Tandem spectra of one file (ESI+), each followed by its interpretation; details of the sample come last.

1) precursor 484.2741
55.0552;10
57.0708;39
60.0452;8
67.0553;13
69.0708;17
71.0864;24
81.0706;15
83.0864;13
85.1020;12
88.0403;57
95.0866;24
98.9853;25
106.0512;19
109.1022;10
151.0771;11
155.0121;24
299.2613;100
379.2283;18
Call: C25H42NO6S+; most likely C25H41NO6S as [M+H]+. No structure assigned. Class: Prenol lipids. This scan alone may not settle the call. Eluted at 7.5 min.
Peak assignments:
55.0552 C4H7+
57.0708 C4H9+
60.0452 C2H6NO+
67.0553 C5H7+
69.0708 C5H9+
71.0864 C5H11+
81.0706 C6H9+
83.0864 C6H11+
85.1020 C6H13+
88.0403 C3H6NO2+
95.0866 C7H11+
106.0512 C3H8NO3+
109.1022 C8H13+
Chance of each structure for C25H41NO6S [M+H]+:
Cc1c(O)cc2c(c1C)OC(C)(CCCC(C)CCCC(C)C(=O)NCCS(=O)(=O)O)CC2 (in silico), p=0.16
none of these, p=0.84

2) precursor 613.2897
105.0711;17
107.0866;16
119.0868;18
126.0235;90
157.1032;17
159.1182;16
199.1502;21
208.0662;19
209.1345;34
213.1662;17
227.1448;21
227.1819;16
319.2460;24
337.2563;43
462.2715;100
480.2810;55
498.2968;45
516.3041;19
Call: Tentatively 3-Sulfocholyltaurine, CC(CCC(=O)NCCS(=O)(=O)O)C1CCC2C3C(O)CC4CC(OS(=O)(=O)O)CCC4(C)C3CC(O)C12C or a related isomer (C26H45NO10S2, [M+NH4]+). Class: Steroids and steroid derivatives. Eluted at 7.5 min.
Peak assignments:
105.0711 C8H9+
107.0866 C8H11+
119.0868 C9H11+
126.0235 C2H8NO3S+
157.1032 C9H17S+
159.1182 C12H15+
213.1662 C13H25S+
227.1819 C14H27S+
Chance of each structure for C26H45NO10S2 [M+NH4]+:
3-Sulfocholyltaurine, CC(CCC(=O)NCCS(=O)(=O)O)C1CCC2C3C(O)CC4CC(OS(=O)(=O)O)CCC4(C)C3CC(O)C12C, p=0.26
CC(CCC(=O)NCCS(=O)(=O)O)C1CCC2C3C(OS(=O)(=O)O)CC4CC(O)CCC4(C)C3CC(O)C12C, p=0.16
none of these, p=0.58

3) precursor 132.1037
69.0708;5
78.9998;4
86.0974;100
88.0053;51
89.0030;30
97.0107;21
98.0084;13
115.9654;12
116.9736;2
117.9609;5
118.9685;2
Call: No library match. Formula: undetermined. Mass differences fit CH2O2 to 86.0974. By mass alone: 86.0974 C5H12N+, 69.0708 C5H9+. Commonly read as 86.0974 (leucine or isoleucine immonium), though other structures fit. Eluted at 7.5 min.

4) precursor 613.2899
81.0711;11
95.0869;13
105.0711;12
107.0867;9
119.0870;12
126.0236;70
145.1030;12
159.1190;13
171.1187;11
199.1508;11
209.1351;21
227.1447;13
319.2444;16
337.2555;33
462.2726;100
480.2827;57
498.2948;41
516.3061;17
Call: Tentatively 3-Sulfocholyltaurine, CC(CCC(=O)NCCS(=O)(=O)O)C1CCC2C3C(O)CC4CC(OS(=O)(=O)O)CCC4(C)C3CC(O)C12C or a related isomer (C26H45NO10S2, [M+NH4]+). Class: Steroids and steroid derivatives. Eluted at 7.5 min.
Peak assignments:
81.0711 C6H9+
95.0869 C7H11+
105.0711 C8H9+
107.0867 C8H11+
119.0870 C9H11+
126.0236 C2H8NO3S+
145.1030 C8H17S+
159.1190 C9H19S+
171.1187 C10H19S+
199.1508 C12H23S+
209.1351 C13H21S+
498.2948 C23H48NO6S2+
Chance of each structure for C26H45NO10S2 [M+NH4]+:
3-Sulfocholyltaurine, CC(CCC(=O)NCCS(=O)(=O)O)C1CCC2C3C(O)CC4CC(OS(=O)(=O)O)CCC4(C)C3CC(O)C12C, p=0.26
CC(CCC(=O)NCCS(=O)(=O)O)C1CCC2C3C(OS(=O)(=O)O)CC4CC(O)CCC4(C)C3CC(O)C12C, p=0.16
none of these, p=0.58

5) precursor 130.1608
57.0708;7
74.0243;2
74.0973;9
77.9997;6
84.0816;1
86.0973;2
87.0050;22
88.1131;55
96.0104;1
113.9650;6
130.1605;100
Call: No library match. Formula: undetermined. Mass differences fit C3H6 to 88.1131, C4H8 to 74.0973. By mass alone: 88.1131 C5H14N+, 74.0973 C4H12N+, 57.0708 C4H9+. Eluted at 7.5 min.

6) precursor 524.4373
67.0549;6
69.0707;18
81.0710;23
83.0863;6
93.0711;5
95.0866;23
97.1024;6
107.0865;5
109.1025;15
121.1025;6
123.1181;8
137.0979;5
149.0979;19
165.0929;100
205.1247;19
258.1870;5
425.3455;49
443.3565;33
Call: Best ion formula, uncertain: C31H58NO5+. This scan alone may not settle the call. Eluted at 7.5 min.
Peak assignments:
67.0549 C5H7+
69.0707 C5H9+
81.0710 C6H9+
83.0863 C6H11+
93.0711 C7H9+
95.0866 C7H11+
97.1024 C7H13+
107.0865 C8H11+
109.1025 C8H13+
121.1025 C9H13+
123.1181 C9H15+
258.1870 C17H24NO+
425.3455 C29H45O2+ loss of C2H13NO3
443.3565 C29H47O3+ loss of C2H11NO2

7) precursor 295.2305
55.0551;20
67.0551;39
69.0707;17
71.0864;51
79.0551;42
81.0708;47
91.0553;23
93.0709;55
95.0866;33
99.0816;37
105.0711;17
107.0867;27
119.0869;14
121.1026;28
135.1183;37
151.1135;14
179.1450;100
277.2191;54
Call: Composition C18H31O3+; not identified further. Class: Fatty Acyls. Eluted at 7.5 min.
Peak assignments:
55.0551 C4H7+
67.0551 C5H7+
69.0707 C5H9+
71.0864 C5H11+
79.0551 C6H7+
81.0708 C6H9+
91.0553 C7H7+
93.0709 C7H9+
95.0866 C7H11+
99.0816 C6H11O+
105.0711 C8H9+
107.0867 C8H11+
119.0869 C9H11+
121.1026 C9H13+
135.1183 C10H15+
277.2191 C18H29O2+ loss of H2O

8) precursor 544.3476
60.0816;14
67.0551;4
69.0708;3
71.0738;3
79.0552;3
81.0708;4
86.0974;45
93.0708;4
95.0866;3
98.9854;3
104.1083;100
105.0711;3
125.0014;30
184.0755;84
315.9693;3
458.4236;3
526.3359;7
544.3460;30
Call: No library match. Candidate ion formulas, none certain: C26H51NNaO9+ (score 0.13, explains 95%). By mass alone: 104.1083 C5H14NO+, 86.0974 C5H12N+, 60.0816 C3H10N+. Commonly read as 104.1083 (choline), though other structures fit. Eluted at 7.5 min.

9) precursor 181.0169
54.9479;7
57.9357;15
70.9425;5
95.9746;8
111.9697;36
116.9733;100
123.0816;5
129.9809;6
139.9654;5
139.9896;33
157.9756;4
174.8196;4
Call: Likely inorganic or metal-containing ion. Eluted at 7.5 min.

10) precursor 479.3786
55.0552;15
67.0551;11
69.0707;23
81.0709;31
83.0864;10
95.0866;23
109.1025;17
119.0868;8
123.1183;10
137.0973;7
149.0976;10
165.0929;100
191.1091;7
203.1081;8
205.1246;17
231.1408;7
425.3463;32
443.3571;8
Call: Composition C29H51O5+; not identified further. Eluted at 7.5 min.

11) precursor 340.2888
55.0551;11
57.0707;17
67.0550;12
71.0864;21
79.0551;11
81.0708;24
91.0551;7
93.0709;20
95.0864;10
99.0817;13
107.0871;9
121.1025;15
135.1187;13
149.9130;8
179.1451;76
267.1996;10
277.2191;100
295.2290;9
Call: Best ion formula, uncertain: C20H38NO3+. This scan alone may not settle the call. Eluted at 7.5 min.
Peak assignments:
55.0551 C4H7+
57.0707 C4H9+
67.0550 C5H7+
71.0864 C5H11+
79.0551 C6H7+
81.0708 C6H9+
91.0551 C7H7+
93.0709 C7H9+
95.0864 C7H11+
99.0817 C6H11O+
107.0871 C8H11+
121.1025 C9H13+
277.2191 C18H29O2+ loss of C2H9NO
295.2290 C18H31O3+ loss of C2H7N
Chance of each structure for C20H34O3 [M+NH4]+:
CCCCCc1oc(CCCCCCCCC(=O)O)c(C)c1C, p=0.10
9-(5-hexyl-3-methylfuran-2-yl)nonanoic acid, CCCCCCc1cc(C)c(CCCCCCCCC(=O)O)o1, p=0.07
CCCc1oc(CCCCCCCCCCC(=O)O)c(C)c1C, p=0.03
none of these, p=0.80

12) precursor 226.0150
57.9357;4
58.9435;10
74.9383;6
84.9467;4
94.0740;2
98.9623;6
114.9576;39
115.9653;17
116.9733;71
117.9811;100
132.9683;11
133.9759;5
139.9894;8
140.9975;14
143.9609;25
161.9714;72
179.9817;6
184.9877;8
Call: Likely inorganic or metal-containing ion. Eluted at 7.5 min.

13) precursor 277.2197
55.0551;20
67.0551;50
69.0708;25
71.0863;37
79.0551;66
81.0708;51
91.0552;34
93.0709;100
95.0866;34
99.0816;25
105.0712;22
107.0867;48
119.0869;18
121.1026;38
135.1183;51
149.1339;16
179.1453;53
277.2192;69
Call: Best ion formula, uncertain: C18H29O2+. Eluted at 7.5 min.
Peak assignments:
55.0551 C4H7+
67.0551 C5H7+
69.0708 C5H9+
71.0863 C5H11+
79.0551 C6H7+
81.0708 C6H9+
91.0552 C7H7+
93.0709 C7H9+
95.0866 C7H11+
99.0816 C6H11O+
105.0712 C8H9+
107.0867 C8H11+
119.0869 C9H11+
121.1026 C9H13+
135.1183 C10H15+
149.1339 C11H17+
277.2192 precursor

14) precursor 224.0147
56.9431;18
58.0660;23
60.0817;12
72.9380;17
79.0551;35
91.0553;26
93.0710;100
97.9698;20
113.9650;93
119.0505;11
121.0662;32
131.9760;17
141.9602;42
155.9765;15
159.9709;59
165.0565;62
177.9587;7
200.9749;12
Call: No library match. Formula: undetermined. Eluted at 7.5 min.

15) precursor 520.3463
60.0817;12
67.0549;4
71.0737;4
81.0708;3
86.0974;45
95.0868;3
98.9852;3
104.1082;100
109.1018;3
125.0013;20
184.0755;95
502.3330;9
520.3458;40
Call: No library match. Formula: undetermined. By mass alone: 104.1082 C5H14NO+, 86.0974 C5H12N+, 60.0817 C3H10N+. Commonly read as 104.1082 (choline), though other structures fit. Eluted at 7.5 min.

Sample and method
Species: Mus musculus
Acquired on: Q Exactive
Study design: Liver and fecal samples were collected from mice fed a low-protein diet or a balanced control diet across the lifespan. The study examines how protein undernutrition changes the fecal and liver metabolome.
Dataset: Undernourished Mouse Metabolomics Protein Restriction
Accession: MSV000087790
